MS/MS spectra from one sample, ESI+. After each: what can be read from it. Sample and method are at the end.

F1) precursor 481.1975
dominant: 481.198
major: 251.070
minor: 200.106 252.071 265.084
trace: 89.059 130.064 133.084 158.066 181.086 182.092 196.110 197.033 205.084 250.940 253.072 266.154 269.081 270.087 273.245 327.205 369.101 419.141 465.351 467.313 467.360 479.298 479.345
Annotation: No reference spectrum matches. No formula scored well. Small ions: 130.064 C9H8N+, 89.059 C4H9O2+. Elutes at 7.0 min.

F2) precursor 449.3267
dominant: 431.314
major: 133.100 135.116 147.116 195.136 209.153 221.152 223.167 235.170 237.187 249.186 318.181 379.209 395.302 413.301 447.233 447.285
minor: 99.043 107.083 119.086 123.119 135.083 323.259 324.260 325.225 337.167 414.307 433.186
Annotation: Ion formula probably C27H45O5+. Much of the strong signal is not assigned to this ion. Elutes at 7.5 min.

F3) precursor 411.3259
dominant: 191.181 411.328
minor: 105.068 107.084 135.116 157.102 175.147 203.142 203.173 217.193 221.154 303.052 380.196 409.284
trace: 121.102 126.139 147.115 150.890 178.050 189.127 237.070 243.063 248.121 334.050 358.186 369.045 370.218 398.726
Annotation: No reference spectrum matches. No formula scored well. Small ions: 135.116 C10H15+, 121.102 C9H13+, 107.084 C8H11+. Elutes at 8.5 min.

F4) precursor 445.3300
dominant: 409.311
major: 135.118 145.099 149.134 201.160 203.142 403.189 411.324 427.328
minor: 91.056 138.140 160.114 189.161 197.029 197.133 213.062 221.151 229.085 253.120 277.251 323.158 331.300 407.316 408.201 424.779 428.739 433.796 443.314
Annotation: Ion formula probably C28H45O4+. Much of the strong signal is not assigned to this ion. Elutes at 9.1 min.

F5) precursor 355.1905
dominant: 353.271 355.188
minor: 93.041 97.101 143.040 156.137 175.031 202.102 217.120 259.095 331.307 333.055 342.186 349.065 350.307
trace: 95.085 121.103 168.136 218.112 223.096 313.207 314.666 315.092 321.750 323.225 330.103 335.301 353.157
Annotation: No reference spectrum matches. No formula scored well. Small ions: 97.101 C7H13+, 95.085 C7H11+. Elutes at 9.2 min.

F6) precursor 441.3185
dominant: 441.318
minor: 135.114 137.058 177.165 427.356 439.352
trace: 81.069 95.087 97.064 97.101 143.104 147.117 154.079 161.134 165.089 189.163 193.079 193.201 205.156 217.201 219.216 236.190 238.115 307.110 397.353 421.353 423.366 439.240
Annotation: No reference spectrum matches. No formula scored well. Small ions: 147.117 C11H15+, 97.101 C7H13+, 81.069 C6H9+. Elutes at 10.3 min.

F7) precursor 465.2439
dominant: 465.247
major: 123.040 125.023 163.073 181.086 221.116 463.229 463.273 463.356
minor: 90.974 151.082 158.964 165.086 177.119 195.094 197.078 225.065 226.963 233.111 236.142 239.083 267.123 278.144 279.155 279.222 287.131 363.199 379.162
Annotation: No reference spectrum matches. No formula scored well. Elutes at 13.9 min.

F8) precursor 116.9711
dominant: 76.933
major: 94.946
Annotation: Likely inorganic or metal-containing ion. This scan alone may not settle the call. (p = 0.75). Elutes at 14.6 min.

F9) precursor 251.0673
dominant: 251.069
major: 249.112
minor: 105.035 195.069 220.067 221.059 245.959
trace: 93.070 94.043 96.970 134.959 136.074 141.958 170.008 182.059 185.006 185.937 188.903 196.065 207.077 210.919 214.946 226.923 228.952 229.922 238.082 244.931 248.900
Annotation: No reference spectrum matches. No formula scored well. Precursor loses CO2 to 207.077. Small ions: 170.008 C6H4NO5+, 93.070 C7H9+. Elutes at 15.0 min.

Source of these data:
Sample origin: Citrus sinensis
Instrument: maXis 4G
Preparation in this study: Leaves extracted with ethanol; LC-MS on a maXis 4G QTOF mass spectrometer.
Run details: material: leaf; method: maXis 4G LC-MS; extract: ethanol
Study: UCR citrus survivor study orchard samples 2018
